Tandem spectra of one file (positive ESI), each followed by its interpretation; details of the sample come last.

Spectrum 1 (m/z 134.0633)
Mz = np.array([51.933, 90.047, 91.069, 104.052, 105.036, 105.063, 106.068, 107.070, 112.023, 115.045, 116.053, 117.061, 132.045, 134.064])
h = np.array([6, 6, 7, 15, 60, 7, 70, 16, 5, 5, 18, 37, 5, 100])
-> Precursor loses H2O to 116.053, CO to 106.068, CH2O to 104.052. Formula candidates: C5H12NOS+ (score 0.78, explains 56%). If right, neutral C5H11NOS, [M+H]+. Assuming C5H12NOS+: assigned ions: 116.053 C5H10NS+, 106.068 C4H12NS+, 105.036 C4H9OS+, 104.052 C4H10NS+. Retention time: 183 s.

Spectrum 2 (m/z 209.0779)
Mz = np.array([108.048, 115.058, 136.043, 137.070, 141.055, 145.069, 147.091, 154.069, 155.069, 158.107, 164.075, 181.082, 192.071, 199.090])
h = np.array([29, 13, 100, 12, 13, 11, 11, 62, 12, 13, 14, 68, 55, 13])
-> Precursor loses CO to 181.082. Retention time: 197 s.

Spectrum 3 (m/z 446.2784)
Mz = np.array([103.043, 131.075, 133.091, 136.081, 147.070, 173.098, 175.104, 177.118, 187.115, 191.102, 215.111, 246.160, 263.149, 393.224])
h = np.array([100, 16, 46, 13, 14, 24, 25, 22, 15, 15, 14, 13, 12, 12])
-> No annotation. Retention time: 211 s.

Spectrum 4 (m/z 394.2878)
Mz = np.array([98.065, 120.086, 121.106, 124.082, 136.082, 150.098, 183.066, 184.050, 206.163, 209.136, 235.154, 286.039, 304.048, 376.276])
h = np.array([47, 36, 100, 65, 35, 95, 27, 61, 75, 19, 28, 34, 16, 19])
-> Precursor loses H2O to 376.276. Retention time: 222 s.

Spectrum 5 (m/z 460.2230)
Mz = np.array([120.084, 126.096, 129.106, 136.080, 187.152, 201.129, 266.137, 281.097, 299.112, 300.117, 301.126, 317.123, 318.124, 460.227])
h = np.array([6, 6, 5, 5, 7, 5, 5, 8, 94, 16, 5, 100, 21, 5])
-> No annotation. Retention time: 256 s.

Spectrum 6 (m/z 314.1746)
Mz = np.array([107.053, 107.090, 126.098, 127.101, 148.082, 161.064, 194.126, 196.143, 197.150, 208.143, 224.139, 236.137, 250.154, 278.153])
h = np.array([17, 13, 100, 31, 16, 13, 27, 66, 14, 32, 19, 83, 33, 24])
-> Precursor loses 2 H2O to 278.153. Retention time: 271 s.

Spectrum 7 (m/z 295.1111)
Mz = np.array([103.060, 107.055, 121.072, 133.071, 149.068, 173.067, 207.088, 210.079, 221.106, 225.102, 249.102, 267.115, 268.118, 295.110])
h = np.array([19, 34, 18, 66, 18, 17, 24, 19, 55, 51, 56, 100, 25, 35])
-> Tentative composition C17H15N2O3+. This scan alone may not settle the call. Retention time: 283 s.

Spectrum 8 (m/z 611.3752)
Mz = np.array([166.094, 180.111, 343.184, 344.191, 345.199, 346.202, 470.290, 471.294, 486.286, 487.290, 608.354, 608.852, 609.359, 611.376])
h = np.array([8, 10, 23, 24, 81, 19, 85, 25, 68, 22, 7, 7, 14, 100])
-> No confident match or formula. Retention time: 289 s.

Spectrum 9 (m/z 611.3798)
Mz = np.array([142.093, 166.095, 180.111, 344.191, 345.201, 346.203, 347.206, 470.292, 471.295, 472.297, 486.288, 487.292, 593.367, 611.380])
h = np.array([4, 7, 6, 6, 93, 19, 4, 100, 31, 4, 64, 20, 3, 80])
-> Formula candidates: C34H51N4O6+ (score 0.12, explains 90%). Retention time: 290 s.

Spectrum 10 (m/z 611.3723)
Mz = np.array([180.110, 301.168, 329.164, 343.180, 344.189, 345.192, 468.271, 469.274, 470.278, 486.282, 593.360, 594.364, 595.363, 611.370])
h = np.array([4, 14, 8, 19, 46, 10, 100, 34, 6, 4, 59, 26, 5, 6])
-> Precursor loses H2O to 593.360. Formula candidates: C35H51N2O7+ (score 0.09, explains 97%). Retention time: 308 s.

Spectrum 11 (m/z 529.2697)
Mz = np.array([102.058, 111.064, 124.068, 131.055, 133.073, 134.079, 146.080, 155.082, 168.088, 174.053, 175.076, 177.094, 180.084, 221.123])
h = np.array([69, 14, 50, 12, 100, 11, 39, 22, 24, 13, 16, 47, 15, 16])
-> Small ions: 146.080 C6H12NO3+. Retention time: 400 s.

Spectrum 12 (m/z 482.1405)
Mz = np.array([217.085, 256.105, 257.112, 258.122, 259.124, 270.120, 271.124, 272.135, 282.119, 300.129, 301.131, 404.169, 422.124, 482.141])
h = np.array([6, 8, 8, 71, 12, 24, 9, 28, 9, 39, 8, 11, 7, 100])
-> Formula candidates: C18H29NO12P+ (score 0.37, explains 100%). Retention time: 407 s.

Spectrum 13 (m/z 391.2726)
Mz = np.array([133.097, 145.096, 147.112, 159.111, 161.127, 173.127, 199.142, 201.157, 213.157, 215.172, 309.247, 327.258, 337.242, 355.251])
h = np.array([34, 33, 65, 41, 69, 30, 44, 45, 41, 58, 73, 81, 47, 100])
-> Precursor loses 2 H2O to 355.251, 3 H2O to 337.242, CH2O2 + H2O to 327.258. Retention time: 454 s.

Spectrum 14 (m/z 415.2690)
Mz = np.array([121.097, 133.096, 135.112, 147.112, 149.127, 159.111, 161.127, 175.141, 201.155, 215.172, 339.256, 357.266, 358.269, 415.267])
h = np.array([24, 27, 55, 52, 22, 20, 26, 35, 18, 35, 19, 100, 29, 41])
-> Small ions: 149.127 C6H17N2O2+. Retention time: 466 s.

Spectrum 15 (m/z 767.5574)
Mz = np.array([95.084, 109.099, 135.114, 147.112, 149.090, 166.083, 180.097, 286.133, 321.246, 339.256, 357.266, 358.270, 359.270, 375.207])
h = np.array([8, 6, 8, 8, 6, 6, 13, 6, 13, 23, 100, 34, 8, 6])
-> Tentative composition C44H80O8P+. Retention time: 469 s.
Peaks:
- 357.266: C20H37O5+
- 339.256: C20H35O4+
- 321.246: C20H33O3+
- 95.084: C7H11+

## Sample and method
Organism or sample type: Homo sapiens
Instrument: maXis
Study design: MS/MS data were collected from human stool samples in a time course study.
Material: stool
Method: maXis instrument, MS/MS
Dataset: Human Stool Study from Human Stool
Accession: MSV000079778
